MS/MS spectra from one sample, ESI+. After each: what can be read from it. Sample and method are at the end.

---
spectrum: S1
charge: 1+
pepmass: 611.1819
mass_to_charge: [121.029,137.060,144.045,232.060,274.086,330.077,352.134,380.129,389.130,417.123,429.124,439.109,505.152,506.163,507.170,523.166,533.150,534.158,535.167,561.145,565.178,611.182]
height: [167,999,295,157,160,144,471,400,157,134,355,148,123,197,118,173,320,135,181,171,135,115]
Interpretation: Ranked ion formulas (unconfirmed): C37H27N2O7+ (100% of fragment height). Losses from the precursor: CH2O2 to 565.178. Elutes at 253 s.

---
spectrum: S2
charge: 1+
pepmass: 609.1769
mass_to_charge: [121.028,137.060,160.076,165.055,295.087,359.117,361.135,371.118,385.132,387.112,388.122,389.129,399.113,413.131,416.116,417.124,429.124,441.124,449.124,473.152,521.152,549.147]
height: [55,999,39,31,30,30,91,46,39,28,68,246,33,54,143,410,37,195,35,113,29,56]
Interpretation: Ranked ion formulas (unconfirmed): C23H33N2O17+ (97% of fragment height). Elutes at 271 s.

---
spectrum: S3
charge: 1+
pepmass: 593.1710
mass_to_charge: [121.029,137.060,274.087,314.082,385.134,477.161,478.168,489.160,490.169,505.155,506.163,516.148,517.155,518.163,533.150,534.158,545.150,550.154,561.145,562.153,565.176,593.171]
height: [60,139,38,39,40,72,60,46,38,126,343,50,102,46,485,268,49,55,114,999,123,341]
ann: ["C7H5O2+","C8H9O2+",null,null,"C27H17N2O+","C33H21N2O2+ (loss of C4H4O4)",null,"C34H21N2O2+ (loss of C3H4O4)",null,"C34H21N2O3+ (loss of C3H4O3)",null,null,"C35H21N2O3+ (loss of C2H4O3)",null,"C35H21N2O4+ (loss of C2H4O2)","C35H22N2O4+•","C36H21N2O4+ (loss of CH4O2)",null,"C36H21N2O5+ (loss of CH4O)","C36H22N2O5+•","C36H25N2O5+ (loss of CO)","C37H25N2O6+ (precursor)"]
Interpretation: Ion formula probably C37H25N2O6+. A better scan would help confirm this. Elutes at 253 s.

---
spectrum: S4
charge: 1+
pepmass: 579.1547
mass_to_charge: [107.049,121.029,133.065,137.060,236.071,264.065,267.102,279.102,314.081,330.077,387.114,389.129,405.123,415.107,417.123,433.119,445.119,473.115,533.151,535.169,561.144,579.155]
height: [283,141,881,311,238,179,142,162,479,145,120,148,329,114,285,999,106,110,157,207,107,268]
ann: ["C7H7O+","C7H5O2+","C9H9O+","C8H9O2+","C15H10NO2+","C16H10NO3+",null,null,"C20H12NO3+","C20H12NO4+","C26H15N2O2+ (loss of C10H8O4)","C26H17N2O2+ (loss of C10H6O4)","C26H17N2O3+ (loss of C10H6O3)","C27H15N2O3+ (loss of C9H8O3)","C27H17N2O3+ (loss of C9H6O3)","C27H17N2O4+ (loss of C9H6O2)","C28H17N2O4+ (loss of C8H6O2)","C29H17N2O5+ (loss of C7H6O)","C35H21N2O4+ (loss of CH2O2)",null,"C36H21N2O5+ (loss of H2O)","C36H23N2O6+ (precursor)"]
Interpretation: Ion formula probably C36H23N2O6+. A better scan would help confirm this. Elutes at 260 s.

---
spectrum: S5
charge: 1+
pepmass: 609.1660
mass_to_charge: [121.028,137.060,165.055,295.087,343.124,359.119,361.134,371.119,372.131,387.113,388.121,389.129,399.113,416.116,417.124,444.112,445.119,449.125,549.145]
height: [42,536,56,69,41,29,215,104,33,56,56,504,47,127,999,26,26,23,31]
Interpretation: Ranked ion formulas (unconfirmed): C37H25N2O7+ (100% of fragment height). Elutes at 255 s.

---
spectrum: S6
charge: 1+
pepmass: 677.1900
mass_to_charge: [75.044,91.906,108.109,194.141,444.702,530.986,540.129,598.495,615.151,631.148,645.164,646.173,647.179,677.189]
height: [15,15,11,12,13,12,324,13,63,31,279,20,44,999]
ann: ["C3H7O2+",null,null,null,null,null,"C31H21N2NaO6+•",null,"C37H24N2NaO6+ (loss of C2H6O2)","C37H24N2NaO7+ (loss of C2H6O)","C38H26N2NaO7+ (loss of CH4O)",null,"C38H28N2NaO7+ (loss of CH2O)","C39H30N2NaO8+ (precursor)"]
Interpretation: Ion formula probably C39H30N2NaO8+. Another ion of the same compound would help confirm this. Elutes at 276 s.

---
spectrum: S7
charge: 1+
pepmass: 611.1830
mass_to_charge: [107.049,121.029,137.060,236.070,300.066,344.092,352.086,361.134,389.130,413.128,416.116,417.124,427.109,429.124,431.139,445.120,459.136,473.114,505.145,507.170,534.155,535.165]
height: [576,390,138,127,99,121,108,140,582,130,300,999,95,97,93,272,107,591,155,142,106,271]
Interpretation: Ranked ion formulas (unconfirmed): C37H27N2O7+ (100% of fragment height). Low-mass fragments fit 107.049 C7H7O+. Elutes at 234 s.

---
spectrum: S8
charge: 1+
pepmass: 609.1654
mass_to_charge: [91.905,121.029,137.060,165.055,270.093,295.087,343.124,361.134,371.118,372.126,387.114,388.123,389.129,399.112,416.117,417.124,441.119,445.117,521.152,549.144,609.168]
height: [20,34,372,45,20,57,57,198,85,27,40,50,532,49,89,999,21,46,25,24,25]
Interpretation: Ranked ion formulas (unconfirmed): C24H33O18+ (91% of fragment height). If right, neutral C24H32O18, [M+H]+. Under C24H33O18+: fragments: 445.117 C15H25O15+, 417.124 C14H25O14+, 399.112 C14H23O13+, 389.129 C13H25O13+, 387.114 C13H23O13+, 371.118 C13H23O12+, 361.134 C12H25O12+, 343.124 C12H23O11+, 165.055 C9H9O3+, 137.060 C8H9O2+. Elutes at 276 s.

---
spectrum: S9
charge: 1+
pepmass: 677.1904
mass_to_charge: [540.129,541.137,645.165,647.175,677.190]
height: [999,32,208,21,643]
ann: ["C31H21N2NaO6+•",null,"C38H26N2NaO7+ (loss of CH4O)",null,"C39H30N2NaO8+ (precursor)"]
Interpretation: C39H30N2NaO8+; most likely C39H30N2O8 as [M+Na]+. No structure assigned. Another ion of the same compound would help confirm this. Elutes at 264 s.

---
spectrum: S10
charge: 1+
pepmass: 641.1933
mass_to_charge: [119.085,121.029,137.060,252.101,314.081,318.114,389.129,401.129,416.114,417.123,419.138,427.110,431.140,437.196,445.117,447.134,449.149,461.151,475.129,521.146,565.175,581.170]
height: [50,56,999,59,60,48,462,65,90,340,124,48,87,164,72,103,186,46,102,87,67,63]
ann: ["C9H11+","C7H5O2+","C8H9O2+","C16H14NO2+","C20H12NO3+","C20H16NO3+","C26H17N2O2+","C27H17N2O2+","C24H18NO6+","C27H17N2O3+","C27H19N2O3+","C28H15N2O3+","C28H19N2O3+",null,"C28H17N2O4+ (loss of C10H12O4)","C28H19N2O4+ (loss of C10H10O4)","C28H21N2O4+ (loss of C10H8O4)","C29H21N2O4+ (loss of C9H8O4)","C29H19N2O5+ (loss of C9H10O3)",null,null,"C36H25N2O6+ (loss of C2H4O2)"]
Interpretation: Ion formula probably C38H29N2O8+. Elutes at 266 s.

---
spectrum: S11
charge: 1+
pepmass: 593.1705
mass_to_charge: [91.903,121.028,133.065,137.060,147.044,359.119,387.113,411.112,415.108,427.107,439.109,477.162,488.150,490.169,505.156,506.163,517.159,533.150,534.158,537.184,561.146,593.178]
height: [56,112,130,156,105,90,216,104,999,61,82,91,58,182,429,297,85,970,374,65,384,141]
ann: [null,"C7H5O2+","C9H9O+","C8H9O2+","C9H7O2+","C25H15N2O+","C26H15N2O2+","C28H15N2O2+ (loss of C9H10O4)","C27H15N2O3+ (loss of C10H10O3)","C28H15N2O3+ (loss of C9H10O3)","C29H15N2O3+ (loss of C8H10O3)","C33H21N2O2+ (loss of C4H4O4)","C31H22NO5+ (loss of C6H3NO)","C34H22N2O2+•","C34H21N2O3+ (loss of C3H4O3)",null,null,"C35H21N2O4+ (loss of C2H4O2)","C35H22N2O4+•","C35H25N2O4+ (loss of C2O2)","C36H21N2O5+ (loss of CH4O)","C37H25N2O6+ (precursor)"]
Interpretation: Ion formula probably C37H25N2O6+. Elutes at 273 s.

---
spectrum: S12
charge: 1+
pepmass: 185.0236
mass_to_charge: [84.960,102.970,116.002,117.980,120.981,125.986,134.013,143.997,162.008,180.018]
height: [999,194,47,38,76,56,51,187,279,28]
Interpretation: Reads as calcium adduct ion (CaC5H9N2O3+). Elutes at 205 s.

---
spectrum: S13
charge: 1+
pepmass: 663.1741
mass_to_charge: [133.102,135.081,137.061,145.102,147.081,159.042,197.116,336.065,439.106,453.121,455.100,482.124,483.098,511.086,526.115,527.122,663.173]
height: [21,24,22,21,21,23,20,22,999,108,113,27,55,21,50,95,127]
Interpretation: Ranked ion formulas (unconfirmed): C38H28N2NaO8+ (91% of fragment height). Elutes at 271 s.

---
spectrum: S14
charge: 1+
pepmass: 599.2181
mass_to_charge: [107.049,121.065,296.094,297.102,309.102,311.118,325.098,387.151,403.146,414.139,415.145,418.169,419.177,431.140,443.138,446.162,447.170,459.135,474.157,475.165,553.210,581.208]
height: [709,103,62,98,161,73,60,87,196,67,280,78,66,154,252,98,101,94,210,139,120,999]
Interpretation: Ranked ion formulas (unconfirmed): C37H31N2O6+ (100% of fragment height). If right, neutral C37H30N2O6, [M+H]+. Under C37H31N2O6+: assigned ions: 581.208 C37H29N2O5+, 553.210 C36H29N2O4+, 475.165 C30H23N2O4+, 459.135 C29H19N2O4+, 447.170 C29H23N2O3+, 446.162 C26H24NO6+, 443.138 C29H19N2O3+, 431.140 C28H19N2O3+, 419.177 C28H23N2O2+, 415.145 C28H19N2O2+, 403.146 C27H19N2O2+, 387.151 C27H19N2O+, 325.098 C21H13N2O2+, 311.118 C21H15N2O+, 309.102 C21H13N2O+, 297.102 C20H13N2O+, 121.065 C8H9O+, 107.049 C7H7O+. Losses from the precursor: H2O to 581.208. Elutes at 230 s.

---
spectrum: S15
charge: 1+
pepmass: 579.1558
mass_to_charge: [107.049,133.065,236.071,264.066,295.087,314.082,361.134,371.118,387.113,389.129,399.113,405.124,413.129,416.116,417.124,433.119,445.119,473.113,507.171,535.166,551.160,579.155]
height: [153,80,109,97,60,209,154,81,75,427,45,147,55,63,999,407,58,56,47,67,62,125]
ann: ["C7H7O+","C9H9O+","C15H10NO2+","C16H10NO3+","C20H11N2O+","C20H12NO3+","C25H17N2O+","C26H15N2O+","C26H15N2O2+ (loss of C10H8O4)","C26H17N2O2+ (loss of C10H6O4)","C27H15N2O2+ (loss of C9H8O4)","C26H17N2O3+ (loss of C10H6O3)","C28H17N2O2+ (loss of C8H6O4)",null,"C27H17N2O3+ (loss of C9H6O3)","C27H17N2O4+ (loss of C9H6O2)","C28H17N2O4+ (loss of C8H6O2)","C29H17N2O5+ (loss of C7H6O)","C34H23N2O3+ (loss of C2O3)","C35H23N2O4+ (loss of CO2)","C35H23N2O5+ (loss of CO)","C36H23N2O6+ (precursor)"]
Interpretation: Ion formula probably C36H23N2O6+. A better scan would help confirm this. Elutes at 253 s.

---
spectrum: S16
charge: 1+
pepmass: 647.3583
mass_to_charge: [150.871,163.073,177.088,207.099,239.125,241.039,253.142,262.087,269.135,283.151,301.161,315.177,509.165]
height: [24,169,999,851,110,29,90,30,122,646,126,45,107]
ann: [null,"C6H7N6+","C7H9N6+","C8H11N6O+",null,null,"C10H17N6O2+",null,null,null,null,null,null]
Interpretation: Ion formula probably C24H47N12O9+. Elutes at 233 s.
Ranked candidates for C24H46N12O9 [M+H]+: COCN(COC)c1nc(NCOCNc2nc(N(COC)COC)nc(N(COC)COC)n2)nc(N(COC)COC)n1 33% | something else 67%

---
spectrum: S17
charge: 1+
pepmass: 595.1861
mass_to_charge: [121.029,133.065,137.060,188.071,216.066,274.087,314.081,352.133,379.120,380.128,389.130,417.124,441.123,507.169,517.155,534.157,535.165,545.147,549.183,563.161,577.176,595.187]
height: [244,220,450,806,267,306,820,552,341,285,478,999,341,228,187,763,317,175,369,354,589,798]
ann: ["C7H5O2+","C9H9O+","C8H9O2+","C11H10NO2+","C12H10NO3+","C18H12NO2+","C20H12NO3+","C24H18NO2+","C25H17NO3+•","C25H18NO3+","C26H17N2O2+","C27H17N2O3+ (loss of C10H10O3)","C29H17N2O3+ (loss of C8H10O3)","C34H23N2O3+ (loss of C3H4O3)","C35H21N2O3+ (loss of C2H6O3)","C35H22N2O4+•","C35H23N2O4+ (loss of C2H4O2)",null,"C36H25N2O4+ (loss of CH2O2)","C36H23N2O5+ (loss of CH4O)","C37H25N2O5+ (loss of H2O)","C37H27N2O6+ (precursor)"]
Interpretation: C37H27N2O6+; most likely C37H26N2O6 as [M+H]+. No structure assigned. Elutes at 259 s.

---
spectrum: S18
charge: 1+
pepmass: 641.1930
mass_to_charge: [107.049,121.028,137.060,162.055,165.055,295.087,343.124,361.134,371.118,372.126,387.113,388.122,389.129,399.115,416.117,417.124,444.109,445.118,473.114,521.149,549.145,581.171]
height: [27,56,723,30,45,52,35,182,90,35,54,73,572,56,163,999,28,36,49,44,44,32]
ann: [null,"C7H5O2+","C8H9O2+",null,"C9H9O3+","C20H11N2O+",null,"C25H17N2O+","C26H15N2O+",null,"C26H15N2O2+",null,"C26H17N2O2+","C27H15N2O2+","C27H16N2O3+•","C27H17N2O3+",null,null,"C29H17N2O5+ (loss of C9H12O3)","C34H21N2O4+ (loss of C4H8O4)","C35H21N2O5+ (loss of C3H8O3)",null]
Interpretation: Ion formula probably C38H29N2O8+. Elutes at 272 s.

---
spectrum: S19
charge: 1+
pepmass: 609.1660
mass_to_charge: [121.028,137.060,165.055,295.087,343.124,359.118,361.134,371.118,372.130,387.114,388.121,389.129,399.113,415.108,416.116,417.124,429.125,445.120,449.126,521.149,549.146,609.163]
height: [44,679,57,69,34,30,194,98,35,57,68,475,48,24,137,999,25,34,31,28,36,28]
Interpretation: Ranked ion formulas (unconfirmed): C37H25N2O7+ (97% of fragment height). Elutes at 260 s.

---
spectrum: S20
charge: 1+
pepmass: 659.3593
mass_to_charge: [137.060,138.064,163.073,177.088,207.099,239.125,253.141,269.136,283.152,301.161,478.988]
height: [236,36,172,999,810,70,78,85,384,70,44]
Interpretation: Ranked ion formulas (unconfirmed): C35H56NaO8S+ (92% of fragment height). Elutes at 228 s.

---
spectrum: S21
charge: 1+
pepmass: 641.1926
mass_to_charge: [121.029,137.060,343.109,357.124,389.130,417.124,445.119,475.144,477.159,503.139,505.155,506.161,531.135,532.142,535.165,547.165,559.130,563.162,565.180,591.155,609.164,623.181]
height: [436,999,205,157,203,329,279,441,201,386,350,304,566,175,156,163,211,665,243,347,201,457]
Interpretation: Ranked ion formulas (unconfirmed): C25H37O19+ (92% of fragment height); C38H29N2O8+ (96% of fragment height). If right, neutral C25H36O19, [M+H]+. Under C25H37O19+: fragments: 623.181 C25H35O18+, 609.164 C24H33O18+, 591.155 C24H31O17+, 565.180 C23H33O16+, 563.162 C23H31O16+, 559.130 C23H27O16+, 547.165 C23H31O15+, 535.165 C22H31O15+, 531.135 C22H27O15+, 505.155 C21H29O14+, 503.139 C21H27O14+, 475.144 C20H27O13+, 445.119 C15H25O15+, 417.124 C14H25O14+, 389.130 C13H25O13+, 137.060 C8H9O2+, 121.029 C7H5O2+. Losses from the precursor: H2O to 623.181. Elutes at 256 s.

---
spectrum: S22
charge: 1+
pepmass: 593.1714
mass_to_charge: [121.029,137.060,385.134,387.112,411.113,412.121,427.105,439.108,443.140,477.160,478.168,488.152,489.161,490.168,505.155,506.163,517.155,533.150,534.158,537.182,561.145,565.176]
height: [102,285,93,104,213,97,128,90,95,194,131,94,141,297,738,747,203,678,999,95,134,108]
ann: ["C7H5O2+","C8H9O2+","C27H17N2O+","C26H15N2O2+","C28H15N2O2+ (loss of C9H10O4)",null,"C25H17NO6+•","C29H15N2O3+ (loss of C8H10O3)","C29H19N2O3+ (loss of C8H6O3)","C33H21N2O2+ (loss of C4H4O4)","C33H22N2O2+•",null,"C34H21N2O2+ (loss of C3H4O4)",null,"C34H21N2O3+ (loss of C3H4O3)",null,"C35H21N2O3+ (loss of C2H4O3)","C35H21N2O4+ (loss of C2H4O2)","C35H22N2O4+•","C35H25N2O4+ (loss of C2O2)","C36H21N2O5+ (loss of CH4O)","C36H25N2O5+ (loss of CO)"]
Interpretation: Ion formula probably C37H25N2O6+. Elutes at 267 s.

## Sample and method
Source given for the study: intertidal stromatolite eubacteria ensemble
Instrument: Q Exactive
Preparation in this study: Stromatolite extracts and Combiflash C18 fractions analysed by LC-MS/MS on a Q Exactive.
Setting: intertidal pool
Data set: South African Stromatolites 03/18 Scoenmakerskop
